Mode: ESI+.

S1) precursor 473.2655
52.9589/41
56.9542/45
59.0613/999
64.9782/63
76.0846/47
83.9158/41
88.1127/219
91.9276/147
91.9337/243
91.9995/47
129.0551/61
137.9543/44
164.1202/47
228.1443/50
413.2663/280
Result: Fragments with one fitting formula: 88.1127 C5H14N+, 59.0613 C2H7N2+. Tentative formulas, best first: C26H37N2O6+ 0.17. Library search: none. Retention time: 595 s.

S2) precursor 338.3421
57.0708/171 "C4H9+"
59.0612/498
64.0218/60
67.0554/88 "C5H7+"
69.0706/312 "C5H9+"
71.0861/85 "C5H11+"
81.0704/121 "C6H9+"
83.0863/476 "C6H11+"
85.1013/65 "C6H13+"
91.9305/745
95.0859/83 "C7H11+"
97.1019/333 "C7H13+"
103.0758/69
111.0808/98 "C7H11O+"
111.1173/108 "C8H15+"
114.0920/79 "C6H12NO+"
121.1019/117 "C9H13+"
123.1177/77 "C9H15+"
303.3037/77 "C22H39+"
321.3164/169 "C22H41O+"
335.7546/75
338.3418/999 "C22H44NO+ (precursor)"
Result: Likely formula C22H43NO ([M+H]+, ion C22H44NO+). Estimated probability 0.78. Retention time: 594 s.

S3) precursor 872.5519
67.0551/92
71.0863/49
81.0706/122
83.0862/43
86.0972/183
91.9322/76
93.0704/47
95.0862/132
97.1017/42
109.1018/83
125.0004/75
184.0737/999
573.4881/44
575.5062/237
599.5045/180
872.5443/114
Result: Fragments with one fitting formula: 109.1018 C8H13+, 95.0862 C7H11+, 86.0972 C5H12N+, 81.0706 C6H9+, 67.0551 C5H7+. No confident formula. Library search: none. Retention time: 595 s.

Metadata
Organism or sample type: Homo sapiens
Acquired on: Q-Exactive
Study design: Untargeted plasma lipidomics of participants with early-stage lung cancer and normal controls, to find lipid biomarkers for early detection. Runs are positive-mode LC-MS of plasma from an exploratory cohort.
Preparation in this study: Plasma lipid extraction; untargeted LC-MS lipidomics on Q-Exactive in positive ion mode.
Method: positive mode LC-MS, Q-Exactive
Material: plasma
Clinical group: normal control
Title: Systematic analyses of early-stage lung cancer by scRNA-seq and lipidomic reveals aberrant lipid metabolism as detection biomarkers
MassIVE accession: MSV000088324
